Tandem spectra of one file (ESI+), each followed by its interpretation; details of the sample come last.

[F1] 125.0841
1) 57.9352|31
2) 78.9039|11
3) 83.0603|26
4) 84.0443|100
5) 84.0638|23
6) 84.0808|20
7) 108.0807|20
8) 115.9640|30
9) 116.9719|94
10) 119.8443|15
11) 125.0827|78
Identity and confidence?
Small ions: 108.0807 C7H10N+, 84.0808 C5H10N+, 84.0443 C4H6NO+, 83.0603 C4H7N2+. Possible markers: 84.0808 (lysine or pipecolate immonium), 84.0443 (glutamate or glutamine fragment). Formula: undetermined. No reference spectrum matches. tR 1003 s.

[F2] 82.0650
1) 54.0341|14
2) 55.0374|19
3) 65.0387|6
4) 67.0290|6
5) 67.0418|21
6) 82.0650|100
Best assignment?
Likely formula C5H7N ([M+H]+, ion C5H8N+). Estimated probability 0.89. tR 1003 s.
Fragment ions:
54.0341 = C3H4N+
65.0387 = C5H5+
82.0650 = precursor

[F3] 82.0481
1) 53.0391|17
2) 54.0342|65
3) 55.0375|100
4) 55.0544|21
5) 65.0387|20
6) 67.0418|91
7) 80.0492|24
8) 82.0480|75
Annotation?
Composition C4H5N2+; not identified further. The selected precursor is its M+1 isotope peak. tR 1006 s.

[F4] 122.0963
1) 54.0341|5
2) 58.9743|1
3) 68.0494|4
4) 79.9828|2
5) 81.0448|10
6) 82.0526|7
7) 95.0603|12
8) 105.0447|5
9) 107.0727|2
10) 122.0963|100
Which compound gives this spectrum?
Likely formula C8H11N ([M+H]+, ion C8H12N+). tR 1007 s.

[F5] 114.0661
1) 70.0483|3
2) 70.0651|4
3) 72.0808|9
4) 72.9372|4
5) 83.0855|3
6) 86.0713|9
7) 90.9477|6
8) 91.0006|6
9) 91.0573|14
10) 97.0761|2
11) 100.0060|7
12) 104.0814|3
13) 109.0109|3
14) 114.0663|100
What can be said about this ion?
Composition C4H8N3O+; not identified further. This scan alone may not settle the call. tR 1011 s.

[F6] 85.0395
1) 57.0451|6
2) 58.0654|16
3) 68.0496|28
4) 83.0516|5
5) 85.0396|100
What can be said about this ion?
Likely formula C3H4N2O ([M+H]+, ion C3H5N2O+). tR 1011 s.

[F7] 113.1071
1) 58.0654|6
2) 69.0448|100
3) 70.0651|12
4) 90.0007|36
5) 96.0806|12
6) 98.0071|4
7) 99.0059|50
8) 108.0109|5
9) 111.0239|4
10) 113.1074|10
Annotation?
Likely formula C6H12N2 ([M+H]+, ion C6H13N2+). Estimated probability 0.89. tR 1014 s.
Fragment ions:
58.0654 = C3H8N+
69.0448 = C3H5N2+
70.0651 = C4H8N+
96.0806 = C6H10N+
113.1074 = precursor

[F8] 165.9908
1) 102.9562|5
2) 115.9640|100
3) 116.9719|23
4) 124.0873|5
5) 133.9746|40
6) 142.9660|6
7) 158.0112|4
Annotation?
Likely inorganic or metal-containing ion. Estimated probability 0.80. tR 1015 s.

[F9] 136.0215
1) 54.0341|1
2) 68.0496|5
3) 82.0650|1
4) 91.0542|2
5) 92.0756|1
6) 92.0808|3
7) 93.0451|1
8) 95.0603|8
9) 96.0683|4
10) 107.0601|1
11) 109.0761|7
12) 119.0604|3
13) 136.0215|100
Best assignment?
Ion formula probably C7H6NS+. tR 1018 s.

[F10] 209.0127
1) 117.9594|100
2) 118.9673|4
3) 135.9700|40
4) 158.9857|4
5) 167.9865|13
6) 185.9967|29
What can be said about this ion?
Likely inorganic or metal-containing ion. Estimated probability 0.80. tR 1022 s.

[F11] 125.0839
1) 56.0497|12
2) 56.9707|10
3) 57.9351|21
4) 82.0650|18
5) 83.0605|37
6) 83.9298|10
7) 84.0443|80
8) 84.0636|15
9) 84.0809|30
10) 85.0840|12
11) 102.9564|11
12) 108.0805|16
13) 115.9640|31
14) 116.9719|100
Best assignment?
Small ions: 108.0805 C7H10N+, 84.0809 C5H10N+, 84.0443 C4H6NO+, 83.0605 C4H7N2+, 82.0650 C5H8N+, 56.0497 C3H6N+. Possible markers: 84.0809 (lysine or pipecolate immonium), 84.0443 (glutamate or glutamine fragment). Formula: undetermined. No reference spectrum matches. tR 1024 s.

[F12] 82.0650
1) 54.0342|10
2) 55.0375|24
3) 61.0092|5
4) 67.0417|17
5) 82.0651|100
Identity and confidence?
Composition C5H8N+; not identified further. May be an in-source fragment. tR 1028 s.

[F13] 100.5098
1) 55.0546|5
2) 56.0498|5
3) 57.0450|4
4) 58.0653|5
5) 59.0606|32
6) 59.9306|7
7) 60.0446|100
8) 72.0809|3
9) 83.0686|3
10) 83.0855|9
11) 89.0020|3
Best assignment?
Formula: undetermined. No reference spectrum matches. tR 1030 s.

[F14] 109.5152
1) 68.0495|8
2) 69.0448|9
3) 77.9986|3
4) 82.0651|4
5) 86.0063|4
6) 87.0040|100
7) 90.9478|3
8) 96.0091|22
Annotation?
Formula: undetermined. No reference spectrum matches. tR 1030 s.

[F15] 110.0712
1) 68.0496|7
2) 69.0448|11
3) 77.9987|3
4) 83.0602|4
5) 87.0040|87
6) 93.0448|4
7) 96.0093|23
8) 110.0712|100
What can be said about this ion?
Likely formula C5H7N3 ([M+H]+, ion C5H8N3+). tR 1036 s.

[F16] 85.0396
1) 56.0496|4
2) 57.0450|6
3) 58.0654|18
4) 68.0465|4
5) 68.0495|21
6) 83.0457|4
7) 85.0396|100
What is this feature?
Ion formula probably C3H5N2O+. This scan alone may not settle the call. tR 1038 s.

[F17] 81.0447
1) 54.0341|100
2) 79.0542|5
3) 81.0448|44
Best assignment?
Likely formula C4H4N2 ([M+H]+, ion C4H5N2+). This scan alone may not settle the call. Estimated probability 0.88. tR 1042 s.
Possible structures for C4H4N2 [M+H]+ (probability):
Pyrimidine, c1cncnc1 0.30
Pyrazine, c1cnccn1 0.26
Pyridazine, c1ccnnc1 0.11
something else 0.33
Fragment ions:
54.0341 = C3H4N+
81.0448 = precursor

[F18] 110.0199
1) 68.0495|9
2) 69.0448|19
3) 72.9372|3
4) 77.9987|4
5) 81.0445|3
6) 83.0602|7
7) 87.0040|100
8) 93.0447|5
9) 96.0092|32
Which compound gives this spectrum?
Reads as magnesium adduct ion (MgC2H4N3O+). This scan alone may not settle the call. Estimated probability 0.90. tR 1049 s.

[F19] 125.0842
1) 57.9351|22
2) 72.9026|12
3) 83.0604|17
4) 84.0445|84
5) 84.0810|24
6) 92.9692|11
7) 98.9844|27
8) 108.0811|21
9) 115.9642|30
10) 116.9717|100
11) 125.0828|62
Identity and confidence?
Small ions: 108.0811 C7H10N+, 84.0810 C5H10N+, 84.0445 C4H6NO+. Possible markers: 84.0810 (lysine or pipecolate immonium), 84.0445 (glutamate or glutamine fragment). Formula: undetermined. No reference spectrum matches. tR 1051 s.

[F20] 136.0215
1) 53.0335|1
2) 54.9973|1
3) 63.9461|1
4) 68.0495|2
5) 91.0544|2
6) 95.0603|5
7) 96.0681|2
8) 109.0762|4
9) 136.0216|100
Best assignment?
Ion formula probably C7H6NS+. tR 1052 s.

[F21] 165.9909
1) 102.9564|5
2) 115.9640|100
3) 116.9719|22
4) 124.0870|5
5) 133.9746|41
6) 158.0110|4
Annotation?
Likely inorganic or metal-containing ion. Estimated probability 0.80. tR 1052 s.

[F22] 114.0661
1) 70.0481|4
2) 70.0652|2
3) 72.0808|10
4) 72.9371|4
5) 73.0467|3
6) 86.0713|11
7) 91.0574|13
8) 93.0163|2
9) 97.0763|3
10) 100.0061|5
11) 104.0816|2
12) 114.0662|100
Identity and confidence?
Composition C4H8N3O+; not identified further. tR 1063 s.

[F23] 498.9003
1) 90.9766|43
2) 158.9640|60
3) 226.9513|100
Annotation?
Reads as salt cluster ion (C7H3O10F6Na6+). Estimated probability 0.96. tR 1081 s.

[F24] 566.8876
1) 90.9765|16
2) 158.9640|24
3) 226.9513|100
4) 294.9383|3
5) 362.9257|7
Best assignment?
Likely inorganic or metal-containing ion. Estimated probability 0.80. tR 1081 s.

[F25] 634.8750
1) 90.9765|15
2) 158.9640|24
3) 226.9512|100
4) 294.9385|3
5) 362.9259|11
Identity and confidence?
Likely inorganic or metal-containing ion. Estimated probability 0.80. tR 1081 s.

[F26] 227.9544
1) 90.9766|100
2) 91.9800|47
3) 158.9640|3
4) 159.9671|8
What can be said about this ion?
Likely inorganic or metal-containing ion. Estimated probability 0.80. tR 1081 s.

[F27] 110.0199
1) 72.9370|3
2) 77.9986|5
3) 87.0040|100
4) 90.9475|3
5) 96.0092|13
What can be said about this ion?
Reads as magnesium adduct ion (MgC2H4N3O+). Estimated probability 0.92. tR 1081 s.

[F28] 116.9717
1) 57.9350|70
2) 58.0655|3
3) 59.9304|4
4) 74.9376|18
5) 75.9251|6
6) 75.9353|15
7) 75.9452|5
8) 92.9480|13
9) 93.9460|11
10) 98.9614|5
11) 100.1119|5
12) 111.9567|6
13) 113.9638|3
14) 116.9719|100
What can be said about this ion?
Likely inorganic or metal-containing ion. Estimated probability 0.80. tR 1082 s.

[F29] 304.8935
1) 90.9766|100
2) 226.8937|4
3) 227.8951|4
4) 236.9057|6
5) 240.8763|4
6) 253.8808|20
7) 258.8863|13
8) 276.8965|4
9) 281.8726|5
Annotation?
Likely inorganic or metal-containing ion. Estimated probability 0.80. tR 1082 s.

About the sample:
Source: Homo sapiens
Sample metadata: material: stool; method: LC-MS/MS positive, data-dependent MS2 setting IE1; extract: wet; treatment: vegan diet
Project: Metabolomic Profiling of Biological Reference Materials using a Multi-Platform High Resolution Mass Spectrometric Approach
